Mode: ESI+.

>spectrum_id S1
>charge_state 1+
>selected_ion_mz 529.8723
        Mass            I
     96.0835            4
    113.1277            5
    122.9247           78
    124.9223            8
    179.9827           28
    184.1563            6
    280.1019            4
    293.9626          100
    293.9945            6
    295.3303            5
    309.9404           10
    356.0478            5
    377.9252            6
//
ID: Likely inorganic or metal-containing ion. Confidence 0.80. RT 34 s.

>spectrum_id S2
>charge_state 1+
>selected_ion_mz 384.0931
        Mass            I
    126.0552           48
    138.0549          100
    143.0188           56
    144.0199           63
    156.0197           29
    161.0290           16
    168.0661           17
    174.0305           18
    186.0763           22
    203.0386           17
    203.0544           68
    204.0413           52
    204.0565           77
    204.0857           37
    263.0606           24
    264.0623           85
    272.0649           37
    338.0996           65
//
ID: Small ions: 168.0661 C8H10NO3+, 138.0549 C7H8NO2+, 126.0552 C6H8NO2+. No confident formula. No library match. RT 36 s.

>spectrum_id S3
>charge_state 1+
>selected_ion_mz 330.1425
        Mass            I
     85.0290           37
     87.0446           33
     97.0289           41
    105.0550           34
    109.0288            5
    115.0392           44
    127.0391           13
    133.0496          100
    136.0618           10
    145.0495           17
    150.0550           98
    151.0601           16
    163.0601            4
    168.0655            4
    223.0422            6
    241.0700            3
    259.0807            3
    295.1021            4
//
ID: Small ions: 145.0495 C6H9O4+, 133.0496 C5H9O4+, 127.0391 C6H7O3+, 115.0392 C5H7O3+, 105.0550 C4H9O3+, 97.0289 C5H5O2+, 87.0446 C4H7O2+, 85.0290 C4H5O2+. No confident formula. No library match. RT 40 s.

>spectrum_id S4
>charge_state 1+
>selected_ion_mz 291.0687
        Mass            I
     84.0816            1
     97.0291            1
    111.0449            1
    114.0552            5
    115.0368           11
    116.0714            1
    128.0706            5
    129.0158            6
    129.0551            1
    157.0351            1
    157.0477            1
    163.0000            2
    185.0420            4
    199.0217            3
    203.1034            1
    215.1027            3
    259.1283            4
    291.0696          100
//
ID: Losses from the precursor: C6H10O5 to 129.0158, C6H8O6 to 115.0368. Small ions: 129.0551 C6H9O3+, 128.0706 C6H10NO2+, 114.0552 C5H8NO2+. No confident formula. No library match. RT 40 s.

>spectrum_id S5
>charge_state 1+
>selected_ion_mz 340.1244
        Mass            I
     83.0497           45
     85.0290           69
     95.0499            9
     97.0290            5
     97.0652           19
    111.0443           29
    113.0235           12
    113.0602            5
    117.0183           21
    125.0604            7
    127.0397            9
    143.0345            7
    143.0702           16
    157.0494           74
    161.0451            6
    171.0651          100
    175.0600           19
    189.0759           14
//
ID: Fragments: 171.0651 C8H11O4+, 157.0494 C7H9O4+, 85.0290 C4H5O2+. C12H22NO10+; most likely C12H18O10 as [M+NH4]+. No structure assigned. Confidence 0.75. RT 42 s.
Ranked candidates for C12H18O10 [M+NH4]+: Lepidimoic acid, CC1OC(O)C(OC2OC(C(=O)O)=CC(O)C2O)C(O)C1O, p=0.17; CC(O)C(O)C(O)C(C=O)OC1OC(C(=O)O)=CC(O)C1O, p=0.03; not listed, p=0.80

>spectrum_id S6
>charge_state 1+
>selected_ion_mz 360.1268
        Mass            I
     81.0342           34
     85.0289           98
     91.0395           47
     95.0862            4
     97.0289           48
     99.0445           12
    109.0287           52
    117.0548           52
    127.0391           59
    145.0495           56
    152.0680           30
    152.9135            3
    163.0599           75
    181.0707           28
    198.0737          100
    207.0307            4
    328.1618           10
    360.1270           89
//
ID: Losses from the precursor: C6H10O5 to 198.0737. Small ions: 163.0599 C6H11O5+, 145.0495 C6H9O4+, 127.0391 C6H7O3+, 117.0548 C5H9O3+, 109.0287 C6H5O2+, 97.0289 C5H5O2+, 91.0395 C3H7O3+, 85.0289 C4H5O2+. Tentative formulas, best first: C13H23NNaO9+ (85% of fragment height). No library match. RT 52 s.

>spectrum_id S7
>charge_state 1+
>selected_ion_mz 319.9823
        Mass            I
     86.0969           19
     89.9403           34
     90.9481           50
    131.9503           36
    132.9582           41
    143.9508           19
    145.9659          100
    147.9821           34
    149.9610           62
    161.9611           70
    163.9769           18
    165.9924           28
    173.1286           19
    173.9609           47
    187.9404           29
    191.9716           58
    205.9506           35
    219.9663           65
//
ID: Likely inorganic or metal-containing ion. Confidence 0.80. RT 54 s.

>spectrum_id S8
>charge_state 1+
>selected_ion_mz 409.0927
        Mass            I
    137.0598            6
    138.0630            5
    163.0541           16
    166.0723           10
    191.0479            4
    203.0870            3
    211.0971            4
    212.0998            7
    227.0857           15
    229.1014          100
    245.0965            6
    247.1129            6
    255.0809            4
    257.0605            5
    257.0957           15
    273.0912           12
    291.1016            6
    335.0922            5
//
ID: Small ions: 166.0723 C6H8N5O+, 137.0598 C8H9O2+. No confident formula. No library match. RT 81 s.

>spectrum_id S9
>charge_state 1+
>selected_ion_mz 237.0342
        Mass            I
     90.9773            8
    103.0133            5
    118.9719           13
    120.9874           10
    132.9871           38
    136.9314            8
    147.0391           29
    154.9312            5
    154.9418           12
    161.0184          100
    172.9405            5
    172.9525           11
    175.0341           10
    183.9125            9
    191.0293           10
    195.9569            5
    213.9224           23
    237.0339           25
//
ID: Likely inorganic or metal-containing ion. Confidence 0.80. RT 93 s.

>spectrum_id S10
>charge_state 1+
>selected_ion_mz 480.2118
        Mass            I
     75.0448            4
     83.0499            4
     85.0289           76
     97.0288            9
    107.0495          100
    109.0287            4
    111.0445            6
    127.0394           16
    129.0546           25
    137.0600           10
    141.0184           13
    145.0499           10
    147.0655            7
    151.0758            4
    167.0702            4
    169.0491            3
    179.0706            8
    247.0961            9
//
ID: Small ions: 145.0499 C6H9O4+, 141.0184 C6H5O4+, 137.0600 C8H9O2+, 129.0546 C6H9O3+, 127.0394 C6H7O3+, 107.0495 C7H7O+, 97.0288 C5H5O2+, 85.0289 C4H5O2+. No confident formula. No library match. RT 150 s.

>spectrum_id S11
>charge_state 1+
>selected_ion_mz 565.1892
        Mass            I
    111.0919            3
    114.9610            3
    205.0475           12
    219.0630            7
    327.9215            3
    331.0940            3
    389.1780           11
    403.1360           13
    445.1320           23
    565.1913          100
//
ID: Losses from the precursor: C6H10O5 to 403.1360. Small ions: 111.0919 C6H11N2+. No confident formula. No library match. RT 155 s.

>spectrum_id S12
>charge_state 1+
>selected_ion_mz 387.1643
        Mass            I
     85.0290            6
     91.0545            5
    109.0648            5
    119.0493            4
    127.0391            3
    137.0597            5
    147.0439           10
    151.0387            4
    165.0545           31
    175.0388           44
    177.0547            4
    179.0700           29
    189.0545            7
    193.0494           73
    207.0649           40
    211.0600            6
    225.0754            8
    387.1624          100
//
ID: Small ions: 137.0597 C8H9O2+, 109.0648 C7H9O+, 91.0545 C7H7+. Tentative formulas, best first: C18H27O9+ (96% of fragment height). The first would be C18H26O9 as [M+H]+. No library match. RT 156 s.

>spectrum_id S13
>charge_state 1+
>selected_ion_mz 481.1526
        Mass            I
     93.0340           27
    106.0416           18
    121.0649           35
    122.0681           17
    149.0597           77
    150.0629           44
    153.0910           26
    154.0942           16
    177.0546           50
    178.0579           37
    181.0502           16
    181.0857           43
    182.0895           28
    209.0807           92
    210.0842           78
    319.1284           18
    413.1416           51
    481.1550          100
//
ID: Small ions: 121.0649 C8H9O+, 93.0340 C6H5O+. No confident formula. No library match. RT 180 s.

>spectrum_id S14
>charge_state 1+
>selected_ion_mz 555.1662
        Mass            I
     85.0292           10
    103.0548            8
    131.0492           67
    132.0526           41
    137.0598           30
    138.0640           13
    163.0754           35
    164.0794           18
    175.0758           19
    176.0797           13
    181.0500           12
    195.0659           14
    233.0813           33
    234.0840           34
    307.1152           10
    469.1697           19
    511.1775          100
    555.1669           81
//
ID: Losses from the precursor: CO2 to 511.1775. Ion formula probably C23H32NaO14+. A better scan would help confirm this. Confidence 0.69. RT 194 s.

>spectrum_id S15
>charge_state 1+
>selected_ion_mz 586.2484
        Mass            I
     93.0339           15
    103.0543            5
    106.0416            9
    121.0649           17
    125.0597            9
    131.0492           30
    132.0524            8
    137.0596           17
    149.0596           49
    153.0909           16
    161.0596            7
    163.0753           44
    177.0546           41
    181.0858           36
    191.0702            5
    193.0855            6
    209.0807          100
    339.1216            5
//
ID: [M+NH4]+ of C27H36O13; a weak lead is Citrusin B, COc1cc(C(O)C(CO)Oc2c(OC)cc(C=CCO)cc2OC)ccc1OC1OC(CO)C(O)C(O)C1O or something close to it. Confidence 0.52. RT 197 s.
Ranked candidates for C27H36O13 [M+NH4]+: Citrusin B, COc1cc(C(O)C(CO)Oc2c(OC)cc(C=CCO)cc2OC)ccc1OC1OC(CO)C(O)C(O)C1O, p=0.29; Guaiacylglycerol beta-sinapyl ether 7-O-glucoside, COc1cc(C(OC2OC(CO)C(O)C(O)C2O)C(CO)Oc2c(OC)cc(C=CCO)cc2OC)ccc1O, p=0.11; COc1cc(C(O)C(CO)Oc2c(OC)cc(C=CCOC3OC(CO)C(O)C(O)C3O)cc2OC)ccc1O, p=0.03; not listed, p=0.57

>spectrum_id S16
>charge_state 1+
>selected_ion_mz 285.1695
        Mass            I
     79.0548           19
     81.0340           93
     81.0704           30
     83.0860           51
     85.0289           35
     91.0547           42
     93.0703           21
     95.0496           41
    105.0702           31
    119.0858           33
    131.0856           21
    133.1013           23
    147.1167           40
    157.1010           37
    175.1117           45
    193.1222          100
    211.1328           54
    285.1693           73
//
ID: Fragments: 211.1328 C12H19O3+, 193.1222 C12H17O2+, 83.0860 C6H11+, 81.0340 C5H5O+. C15H25O5+; most likely C15H24O5 as [M+H]+. No structure assigned. Likely class: Fatty Acyls. Confidence 0.72. RT 199 s.
Ranked candidates for C15H24O5 [M+H]+: O=C(CCCCCCCc1ccco1)OCC(O)CO (in silico), p=0.11; CCC=CCC1C(=O)CCC1CC(=O)OCC(O)CO, p=0.10; not listed, p=0.79

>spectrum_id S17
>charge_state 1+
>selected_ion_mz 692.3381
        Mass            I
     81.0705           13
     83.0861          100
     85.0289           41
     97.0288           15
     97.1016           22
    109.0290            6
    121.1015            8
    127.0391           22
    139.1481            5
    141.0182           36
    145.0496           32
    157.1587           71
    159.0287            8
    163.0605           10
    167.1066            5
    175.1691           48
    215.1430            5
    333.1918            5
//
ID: Small ions: 157.1587 C10H21O+, 145.0496 C6H9O4+, 141.0182 C6H5O4+, 127.0391 C6H7O3+, 97.1016 C7H13+, 97.0288 C5H5O2+, 85.0289 C4H5O2+, 83.0861 C6H11+. No confident formula. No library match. RT 200 s.

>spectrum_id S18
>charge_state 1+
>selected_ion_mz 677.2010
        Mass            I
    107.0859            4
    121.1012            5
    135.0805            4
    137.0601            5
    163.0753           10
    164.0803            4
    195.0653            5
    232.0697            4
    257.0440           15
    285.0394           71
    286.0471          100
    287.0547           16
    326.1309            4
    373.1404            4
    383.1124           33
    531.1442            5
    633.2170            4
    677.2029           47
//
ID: Tentative formulas, best first: C39H33O11+ (85% of fragment height); C31H37N2O13S+ (91% of fragment height). The first would be C39H32O11 as [M+H]+. Under C39H33O11+: assigned ions: 383.1124 C21H19O7+, 287.0547 C15H11O6+, 285.0394 C15H9O6+, 257.0440 C14H9O5+. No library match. RT 206 s.

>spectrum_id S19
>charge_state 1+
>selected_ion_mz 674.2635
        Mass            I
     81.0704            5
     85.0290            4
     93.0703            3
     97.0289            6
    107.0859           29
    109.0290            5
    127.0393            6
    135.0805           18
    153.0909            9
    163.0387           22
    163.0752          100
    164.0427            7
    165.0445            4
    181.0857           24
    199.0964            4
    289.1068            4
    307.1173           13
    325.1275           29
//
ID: Small ions: 135.0805 C9H11O+, 127.0393 C6H7O3+, 109.0290 C6H5O2+, 107.0859 C8H11+, 97.0289 C5H5O2+. Tentative formulas, best first: C30H44NO16+ (87% of fragment height). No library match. RT 208 s.

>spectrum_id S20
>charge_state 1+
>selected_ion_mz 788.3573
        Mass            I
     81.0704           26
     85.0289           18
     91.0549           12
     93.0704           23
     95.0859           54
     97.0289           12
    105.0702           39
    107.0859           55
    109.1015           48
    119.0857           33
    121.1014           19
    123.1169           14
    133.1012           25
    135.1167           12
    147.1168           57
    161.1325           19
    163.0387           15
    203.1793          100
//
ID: Small ions: 147.1168 C11H15+, 133.1012 C10H13+, 119.0857 C9H11+, 109.1015 C8H13+, 107.0859 C8H11+, 105.0702 C8H9+, 95.0859 C7H11+, 81.0704 C6H9+. No confident formula. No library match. RT 214 s.

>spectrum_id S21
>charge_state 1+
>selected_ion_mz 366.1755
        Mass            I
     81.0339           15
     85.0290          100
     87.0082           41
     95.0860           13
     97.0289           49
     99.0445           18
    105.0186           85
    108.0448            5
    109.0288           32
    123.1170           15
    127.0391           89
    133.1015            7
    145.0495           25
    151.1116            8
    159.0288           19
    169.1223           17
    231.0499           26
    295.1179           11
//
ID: Peaks explained: 127.0391 C6H7O3+, 85.0290 C4H5O2+. [M+NH4]+ of C15H24O9; a weak lead is CCC=CCCOC1OC(COC(=O)CC(=O)O)C(O)C(O)C1O or something close to it. Confidence 0.51. RT 215 s.
Ranked candidates for C15H24O9 [M+NH4]+: CCC=CCCOC1OC(COC(=O)CC(=O)O)C(O)C(O)C1O, p=0.43; not listed, p=0.57

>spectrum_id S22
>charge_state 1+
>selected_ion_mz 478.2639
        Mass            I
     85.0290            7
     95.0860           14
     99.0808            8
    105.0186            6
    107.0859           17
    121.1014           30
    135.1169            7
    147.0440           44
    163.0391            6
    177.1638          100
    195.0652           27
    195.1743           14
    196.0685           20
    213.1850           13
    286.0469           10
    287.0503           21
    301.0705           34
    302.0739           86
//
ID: C22H40NO10+; most likely C22H36O10 as [M+NH4]+. No structure assigned. A better scan would help confirm this. Confidence 0.92. RT 218 s.

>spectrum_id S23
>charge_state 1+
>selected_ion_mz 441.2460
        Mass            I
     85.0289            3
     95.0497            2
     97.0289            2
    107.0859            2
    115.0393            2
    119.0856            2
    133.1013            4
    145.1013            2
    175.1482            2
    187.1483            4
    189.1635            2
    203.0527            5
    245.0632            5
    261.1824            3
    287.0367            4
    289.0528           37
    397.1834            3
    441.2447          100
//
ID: Ion formula C21H38NaO8+; adduct and structure open. A better scan would help confirm this. RT 223 s.

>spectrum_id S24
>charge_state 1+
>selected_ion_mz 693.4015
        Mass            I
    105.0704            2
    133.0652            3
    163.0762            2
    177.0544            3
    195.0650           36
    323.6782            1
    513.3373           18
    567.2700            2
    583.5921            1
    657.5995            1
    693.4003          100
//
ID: C32H62NaO14+; most likely C32H62O14 as [M+Na]+. No structure assigned. Another ion of the same compound would help confirm this. Confidence 0.84. RT 224 s.

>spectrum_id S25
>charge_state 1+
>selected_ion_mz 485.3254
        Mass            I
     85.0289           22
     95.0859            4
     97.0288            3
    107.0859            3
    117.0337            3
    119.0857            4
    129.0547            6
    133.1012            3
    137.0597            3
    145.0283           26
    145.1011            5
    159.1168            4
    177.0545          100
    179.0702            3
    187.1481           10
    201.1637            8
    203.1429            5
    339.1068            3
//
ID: Ion formula C30H45O5+; adduct and structure open. A better scan would help confirm this. Confidence 0.97. RT 224 s.

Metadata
Species: Stachytarpheta cayennensis
Instrument: Q Exactive
Latitude and longitude as deposited: 21.63 N, 158.04 W
Method: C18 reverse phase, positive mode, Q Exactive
Extract: methanol-water (4:1)
Material: plant
Project: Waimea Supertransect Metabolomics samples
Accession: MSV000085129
